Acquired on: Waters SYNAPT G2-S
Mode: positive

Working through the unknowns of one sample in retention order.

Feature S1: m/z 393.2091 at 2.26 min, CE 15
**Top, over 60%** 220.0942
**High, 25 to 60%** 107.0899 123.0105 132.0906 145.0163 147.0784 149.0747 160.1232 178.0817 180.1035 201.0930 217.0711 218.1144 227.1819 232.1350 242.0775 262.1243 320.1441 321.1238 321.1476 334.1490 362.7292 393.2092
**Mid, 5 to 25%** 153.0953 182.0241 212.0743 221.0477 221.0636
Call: Ion formula probably C16H34NaO9+. This ion alone may not settle the call. Much of the strong signal is not assigned to this ion.

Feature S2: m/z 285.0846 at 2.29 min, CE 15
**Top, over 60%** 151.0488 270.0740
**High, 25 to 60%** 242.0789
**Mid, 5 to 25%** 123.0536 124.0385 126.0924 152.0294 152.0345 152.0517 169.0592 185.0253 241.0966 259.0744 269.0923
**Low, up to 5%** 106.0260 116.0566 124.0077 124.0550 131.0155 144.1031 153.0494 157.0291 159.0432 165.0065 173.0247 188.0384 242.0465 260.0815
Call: Ion formula probably C13H14N2NaO4+. Estimated probability 0.72.
Fragment ions: m/z 123.0536 C4H8N2NaO+; m/z 124.0385 C6H6NO2+; m/z 126.0924 C7H12NO+; m/z 151.0488 C5H8N2NaO2+; m/z 152.0345 C7H6NO3+; m/z 169.0592 C5H10N2NaO3+; m/z 241.0966 C12H14N2NaO2+; m/z 242.0789 C12H13NNaO3+

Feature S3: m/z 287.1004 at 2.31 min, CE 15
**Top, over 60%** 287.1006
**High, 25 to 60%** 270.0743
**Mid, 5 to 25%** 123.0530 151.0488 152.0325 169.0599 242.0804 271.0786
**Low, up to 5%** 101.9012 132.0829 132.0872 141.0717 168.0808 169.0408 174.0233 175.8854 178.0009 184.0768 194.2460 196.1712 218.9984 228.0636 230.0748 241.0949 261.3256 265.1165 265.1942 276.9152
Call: Likely Phenylacetylglutamine, NC(=O)CCC(NC(=O)Cc1ccccc1)C(=O)O (C13H16N2O4, [M+Na]+). Likely class: Carboxylic acids and derivatives. Estimated probability 0.90.
Chance of each structure for C13H16N2O4 [M+Na]+: 0.90 Phenylacetylglutamine, NC(=O)CCC(NC(=O)Cc1ccccc1)C(=O)O; 0.10 other
Fragment ions: m/z 123.0530 C4H8N2NaO+; m/z 151.0488 C5H8N2NaO2+; m/z 152.0325 C5H7NNaO3+; m/z 168.0808 C12H10N+; m/z 184.0768 C12H10NO+; m/z 228.0636 C11H11NNaO3+; m/z 241.0949 C12H14N2NaO2+; m/z 242.0804 C12H13NNaO3+; m/z 270.0743 C13H13NNaO4+; m/z 287.1006 C13H16N2NaO4+ precursor

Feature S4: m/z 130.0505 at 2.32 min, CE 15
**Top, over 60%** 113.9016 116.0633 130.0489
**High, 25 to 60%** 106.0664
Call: Ion formula probably C5H8NO3+. Possibly formed in the source.

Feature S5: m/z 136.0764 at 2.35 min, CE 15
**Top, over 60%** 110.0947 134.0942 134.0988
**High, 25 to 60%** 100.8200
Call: Ion formula probably C8H10NO+. Possibly formed in the source. Much of the strong signal is not assigned to this ion.

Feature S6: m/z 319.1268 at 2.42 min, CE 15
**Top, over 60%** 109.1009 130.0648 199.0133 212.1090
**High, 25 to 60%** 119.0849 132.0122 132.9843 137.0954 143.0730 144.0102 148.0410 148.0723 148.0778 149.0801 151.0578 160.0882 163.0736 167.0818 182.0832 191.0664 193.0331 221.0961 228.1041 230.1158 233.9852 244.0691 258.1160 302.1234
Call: Ion C14H20N2NaO5+, likely [M+Na]+ of C14H20N2O5; structure open. This scan alone may not settle the call. Estimated probability 0.89.
Chance of each structure for C14H20N2O5 [M+Na]+: 0.18 CC(=O)NC(CCCCn1c(C=O)ccc1CO)C(=O)O (in silico); 0.06 CC=CC1CC(C(=O)O)N2C(=O)CC(O)C(NC(C)=O)C12; 0.76 other
Fragment ions: m/z 109.1009 C8H13+; m/z 119.0849 C9H11+; m/z 130.0648 C9H8N+; m/z 137.0954 C9H13O+; m/z 148.0723 C7H11NNaO+; m/z 149.0801 C6H13O4+; m/z 163.0736 C8H12NaO2+; m/z 228.1041 C14H14NO2+

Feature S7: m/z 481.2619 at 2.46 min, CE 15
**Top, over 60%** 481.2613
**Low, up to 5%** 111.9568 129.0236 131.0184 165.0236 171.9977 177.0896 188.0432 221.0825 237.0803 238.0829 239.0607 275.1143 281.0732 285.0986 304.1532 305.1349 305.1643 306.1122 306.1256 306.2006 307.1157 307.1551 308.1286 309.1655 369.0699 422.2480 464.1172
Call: Composition C20H42NaO11+; not identified further. This ion alone may not settle the call.

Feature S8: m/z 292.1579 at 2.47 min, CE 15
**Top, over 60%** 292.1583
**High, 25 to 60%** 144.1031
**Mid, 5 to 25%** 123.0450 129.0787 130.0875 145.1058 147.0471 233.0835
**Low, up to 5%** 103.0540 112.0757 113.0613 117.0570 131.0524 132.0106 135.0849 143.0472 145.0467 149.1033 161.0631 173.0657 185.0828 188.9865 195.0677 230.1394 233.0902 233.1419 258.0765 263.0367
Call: Tentative formulas, best first: C13H26NO4S+ (score 0.50, explains 72%). Mass differences fit C3H9N to 233.0835. By mass alone: 144.1031 C7H14NO2+, 130.0875 C6H12NO2+.

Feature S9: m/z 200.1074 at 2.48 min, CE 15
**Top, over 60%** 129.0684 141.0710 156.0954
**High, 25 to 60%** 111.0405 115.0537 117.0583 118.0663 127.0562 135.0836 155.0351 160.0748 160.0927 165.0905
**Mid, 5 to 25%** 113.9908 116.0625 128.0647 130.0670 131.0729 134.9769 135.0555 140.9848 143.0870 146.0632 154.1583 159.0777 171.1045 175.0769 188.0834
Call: Ion formula probably C13H14NO+. Much of the strong signal is not assigned to this ion.

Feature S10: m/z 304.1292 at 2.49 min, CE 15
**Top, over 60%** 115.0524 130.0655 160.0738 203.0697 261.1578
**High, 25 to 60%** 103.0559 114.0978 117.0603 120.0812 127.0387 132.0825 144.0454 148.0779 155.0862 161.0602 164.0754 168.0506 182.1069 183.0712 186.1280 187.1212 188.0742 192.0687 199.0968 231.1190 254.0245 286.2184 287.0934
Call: Ion formula probably C15H18N3O4+. This scan alone may not settle the call. Much of the strong signal is not assigned to this ion.

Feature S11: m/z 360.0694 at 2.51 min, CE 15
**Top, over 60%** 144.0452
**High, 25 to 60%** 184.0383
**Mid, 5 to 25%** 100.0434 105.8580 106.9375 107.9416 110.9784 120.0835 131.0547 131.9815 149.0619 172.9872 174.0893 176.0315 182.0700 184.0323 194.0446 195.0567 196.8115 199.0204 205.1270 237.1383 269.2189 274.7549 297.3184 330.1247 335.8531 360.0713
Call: Mass differences fit C6H8O6 to 184.0383.

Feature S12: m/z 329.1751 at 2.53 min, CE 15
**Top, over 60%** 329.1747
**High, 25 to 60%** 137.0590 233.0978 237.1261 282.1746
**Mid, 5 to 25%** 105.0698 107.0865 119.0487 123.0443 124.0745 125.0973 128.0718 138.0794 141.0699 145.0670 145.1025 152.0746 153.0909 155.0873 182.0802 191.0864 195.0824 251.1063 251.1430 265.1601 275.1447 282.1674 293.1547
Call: Ion formula probably C20H25O4+. Estimated probability 0.84.
Chance of each structure for C20H24O4 [M+H]+: 0.07 5-[4-(4-carboxybutyl)naphthalen-1-yl]pentanoic acid, O=C(O)CCCCc1ccc(CCCCC(=O)O)c2ccccc12; 0.06 CC(C=O)=CC=CC(=CC=CC=C(C=CC=C(C)C=O)CO)CO; 0.87 other
Fragment ions: m/z 105.0698 C8H9+; m/z 107.0865 C8H11+; m/z 119.0487 C8H7O+; m/z 123.0443 C7H7O2+; m/z 125.0973 C8H13O+; m/z 137.0590 C8H9O2+; m/z 141.0699 C11H9+; m/z 145.1025 C11H13+; m/z 153.0909 C9H13O2+; m/z 233.0978 C17H13O+; m/z 237.1261 C17H17O+; m/z 251.1063 C17H15O2+; m/z 251.1430 C18H19O+; m/z 265.1601 C19H21O+; m/z 275.1447 C20H19O+; m/z 293.1547 C20H21O2+; m/z 329.1747 C20H25O4+ precursor

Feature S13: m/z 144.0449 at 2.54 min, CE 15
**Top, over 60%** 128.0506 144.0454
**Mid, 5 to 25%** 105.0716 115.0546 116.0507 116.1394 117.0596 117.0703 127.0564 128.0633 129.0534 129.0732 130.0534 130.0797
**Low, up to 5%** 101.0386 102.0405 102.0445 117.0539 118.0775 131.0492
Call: Ion formula probably C9H6NO+. This ion alone may not settle the call.

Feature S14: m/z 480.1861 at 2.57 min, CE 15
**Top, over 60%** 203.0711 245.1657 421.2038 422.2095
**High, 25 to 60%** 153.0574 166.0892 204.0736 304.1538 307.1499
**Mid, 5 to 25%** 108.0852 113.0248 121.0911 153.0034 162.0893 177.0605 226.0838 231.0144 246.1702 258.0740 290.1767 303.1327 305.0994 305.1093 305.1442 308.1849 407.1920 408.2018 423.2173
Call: Mass differences fit C6H8O6 to 304.1538. By mass alone: 113.0248 C5H5O3+.

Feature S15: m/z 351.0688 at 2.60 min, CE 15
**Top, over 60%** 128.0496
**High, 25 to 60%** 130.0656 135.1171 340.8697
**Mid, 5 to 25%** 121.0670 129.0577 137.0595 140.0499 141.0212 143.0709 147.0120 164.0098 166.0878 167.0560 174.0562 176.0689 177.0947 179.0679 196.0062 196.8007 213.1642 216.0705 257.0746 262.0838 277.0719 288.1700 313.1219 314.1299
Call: By mass alone: 135.1171 C10H15+, 130.0656 C9H8N+, 128.0496 C9H6N+. Commonly read as 130.0656 (indole methylene), though other structures fit.

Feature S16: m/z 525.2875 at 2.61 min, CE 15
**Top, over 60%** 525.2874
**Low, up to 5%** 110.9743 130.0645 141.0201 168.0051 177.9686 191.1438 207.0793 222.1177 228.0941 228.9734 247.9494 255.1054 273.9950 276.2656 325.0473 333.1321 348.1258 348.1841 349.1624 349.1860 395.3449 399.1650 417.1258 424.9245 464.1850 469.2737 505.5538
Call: Ion formula probably C22H46NaO12+. This ion alone may not settle the call.

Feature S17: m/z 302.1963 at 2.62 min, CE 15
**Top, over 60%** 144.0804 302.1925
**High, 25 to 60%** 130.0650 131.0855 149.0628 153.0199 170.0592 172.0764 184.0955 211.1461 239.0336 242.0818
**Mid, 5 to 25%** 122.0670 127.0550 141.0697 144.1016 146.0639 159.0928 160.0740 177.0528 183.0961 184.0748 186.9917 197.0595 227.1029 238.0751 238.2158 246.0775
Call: By mass alone: 131.0855 C10H11+, 127.0550 C10H7+.

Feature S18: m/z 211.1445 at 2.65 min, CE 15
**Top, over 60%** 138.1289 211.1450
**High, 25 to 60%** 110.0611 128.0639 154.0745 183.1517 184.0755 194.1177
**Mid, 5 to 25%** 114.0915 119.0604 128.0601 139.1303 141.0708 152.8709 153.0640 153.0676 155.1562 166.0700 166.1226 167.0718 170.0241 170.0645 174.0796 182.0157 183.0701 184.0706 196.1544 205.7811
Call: Tentative formulas, best first: C11H19N2O2+ (score 0.77, explains 37%). If right, neutral C11H18N2O2, [M+H]+. If C11H19N2O2+: main product ions: 194.1177 C11H16NO2+, 166.1226 C10H16NO+, 138.1289 C9H16N+, 114.0915 C6H12NO+, 110.0611 C6H8NO+. Mass differences fit NH3 to 194.1177, CH3NO to 166.1226.

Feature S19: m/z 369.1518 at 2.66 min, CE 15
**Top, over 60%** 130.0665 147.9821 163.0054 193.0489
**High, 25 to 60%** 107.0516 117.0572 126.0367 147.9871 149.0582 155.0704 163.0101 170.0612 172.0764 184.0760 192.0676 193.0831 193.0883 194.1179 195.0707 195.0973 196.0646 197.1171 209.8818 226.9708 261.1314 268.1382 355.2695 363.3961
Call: By mass alone: 130.0665 C9H8N+. Commonly read as 130.0665 (indole methylene), though other structures fit.
